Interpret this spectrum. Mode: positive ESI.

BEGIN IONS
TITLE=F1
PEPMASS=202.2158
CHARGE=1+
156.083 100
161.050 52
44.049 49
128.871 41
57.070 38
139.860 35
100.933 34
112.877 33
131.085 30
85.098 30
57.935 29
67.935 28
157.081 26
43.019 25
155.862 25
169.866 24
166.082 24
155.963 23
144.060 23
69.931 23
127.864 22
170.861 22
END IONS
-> By mass alone: 57.070 C4H9+, 44.049 C2H6N+. RT 8.2 min.

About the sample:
Organism: Homo sapiens
MS platform: 6545 Q-TOF LC/MS
Sample metadata: dose: 5 uL injection; method: reversed-phase LC
Project: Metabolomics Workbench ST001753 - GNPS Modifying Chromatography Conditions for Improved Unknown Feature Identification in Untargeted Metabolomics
